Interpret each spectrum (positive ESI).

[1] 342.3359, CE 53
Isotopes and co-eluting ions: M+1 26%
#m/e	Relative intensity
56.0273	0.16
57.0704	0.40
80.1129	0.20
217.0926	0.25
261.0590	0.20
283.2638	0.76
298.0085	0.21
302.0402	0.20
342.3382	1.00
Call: Best ion formula, uncertain: C21H44NO2+. Retention time: 30.4 min.

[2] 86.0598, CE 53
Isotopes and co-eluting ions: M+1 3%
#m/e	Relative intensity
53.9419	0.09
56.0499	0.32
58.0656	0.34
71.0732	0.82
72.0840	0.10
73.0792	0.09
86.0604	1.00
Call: Ion C4H8NO+, likely [M+H]+ of C4H7NO; structure open. Retention time: 30.5 min.

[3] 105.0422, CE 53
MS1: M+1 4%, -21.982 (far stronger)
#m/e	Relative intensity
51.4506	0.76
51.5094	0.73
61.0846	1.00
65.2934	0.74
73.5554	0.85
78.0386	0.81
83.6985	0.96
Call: Best ion formula, uncertain: C4H6N2Na+. Another ion of the same compound would help confirm this. Some main peaks are unassigned, so the spectrum may be mixed. Retention time: 30.4 min.

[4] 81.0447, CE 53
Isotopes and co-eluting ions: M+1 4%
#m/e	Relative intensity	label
53.9979	0.23
54.0344	1.00	C3H4N+ loss of HCN
77.0795	0.06
81.0449	0.33	C4H5N2+ precursor
Call: Ion C4H5N2+, likely [M+H]+ of C4H4N2; structure open. Retention time: 30.5 min.
Structure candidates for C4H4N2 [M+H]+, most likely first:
  37% Pyrimidine, c1cncnc1
  15% Pyrazine, c1cnccn1
  5% Pyridazine, c1ccnnc1
  43% none of these

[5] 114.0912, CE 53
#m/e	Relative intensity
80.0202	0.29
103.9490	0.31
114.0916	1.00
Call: Best ion formula, uncertain: C6H12NO+. A better scan would help confirm this. The spectrum may be mixed. Retention time: 30.4 min.

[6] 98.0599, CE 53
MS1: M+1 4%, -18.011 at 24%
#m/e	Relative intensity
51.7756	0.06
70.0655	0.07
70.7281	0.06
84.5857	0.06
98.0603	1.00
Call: The ion is C5H8NO+. A better scan would help confirm this. Retention time: 30.4 min.

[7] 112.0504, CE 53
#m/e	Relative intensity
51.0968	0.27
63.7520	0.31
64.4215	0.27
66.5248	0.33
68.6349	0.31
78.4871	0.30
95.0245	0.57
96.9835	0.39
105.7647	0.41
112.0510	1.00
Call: The ion is C4H6N3O+. A better scan would help confirm this. Some main peaks are unassigned, so the spectrum may be mixed. Retention time: 30.4 min.

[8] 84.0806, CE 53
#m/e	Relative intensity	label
56.0499	1.00	C3H6N+ loss of C2H4
58.9867	0.35
84.0809	0.77	C5H10N+ precursor
Call: The ion is C5H10N+. A better scan would help confirm this. The spectrum may be mixed. Retention time: 30.5 min.
Structure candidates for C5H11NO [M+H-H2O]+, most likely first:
  16% N-Butylformamide, CCCCNC=O
  3% Diethylformamide, CCN(C=O)CC
  81% none of these

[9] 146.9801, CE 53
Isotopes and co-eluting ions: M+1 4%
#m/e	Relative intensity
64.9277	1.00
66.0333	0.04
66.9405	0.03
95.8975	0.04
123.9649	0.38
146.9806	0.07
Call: Reads as inorganic or metal-containing ion. Retention time: 30.5 min.

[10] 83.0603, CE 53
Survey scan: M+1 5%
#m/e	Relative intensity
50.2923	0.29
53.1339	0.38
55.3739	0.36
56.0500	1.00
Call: The ion is C4H7N2+. A better scan would help confirm this. Some main peaks are unassigned, so the spectrum may be mixed. Retention time: 30.5 min.

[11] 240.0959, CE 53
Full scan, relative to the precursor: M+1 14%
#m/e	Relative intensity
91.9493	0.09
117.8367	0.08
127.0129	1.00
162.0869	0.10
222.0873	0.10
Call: The ion is C13H17ClNO+. What was isolated is the M+2 isotope of that ion. Retention time: 30.4 min.

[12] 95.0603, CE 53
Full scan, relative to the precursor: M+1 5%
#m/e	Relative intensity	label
53.4767	0.02
54.0344	1.00	C3H4N+ loss of C2H3N
55.0423	0.04
92.2523	0.02
Call: The ion is C5H7N2+. Retention time: 30.5 min.

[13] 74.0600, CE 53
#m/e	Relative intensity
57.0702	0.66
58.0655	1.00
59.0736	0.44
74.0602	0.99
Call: The ion is C3H8NO+. The spectrum may be mixed. Retention time: 30.4 min.

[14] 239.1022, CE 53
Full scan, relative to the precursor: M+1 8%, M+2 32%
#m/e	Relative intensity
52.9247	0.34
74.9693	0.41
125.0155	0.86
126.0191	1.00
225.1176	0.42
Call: Best ion formula, uncertain: C11H15N2O4+. Some main peaks are unassigned, so the spectrum may be mixed. Retention time: 30.4 min.

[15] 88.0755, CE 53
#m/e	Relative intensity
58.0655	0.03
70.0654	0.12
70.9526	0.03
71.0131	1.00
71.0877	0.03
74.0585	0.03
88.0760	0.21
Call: The ion is C4H10NO+. A better scan would help confirm this. Some main peaks are unassigned, so the spectrum may be mixed. The spectrum may be mixed. Retention time: 30.5 min.

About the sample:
Organism or sample type: Rattus norvegicus
Mass spectrometer: Thermo Q Exactive Orbitrap
Material: serum
Dose: 15 mg/kg/day
Health: control (group housed)
Time: 3 weeks treatment
Treatment: fluoxetine
Run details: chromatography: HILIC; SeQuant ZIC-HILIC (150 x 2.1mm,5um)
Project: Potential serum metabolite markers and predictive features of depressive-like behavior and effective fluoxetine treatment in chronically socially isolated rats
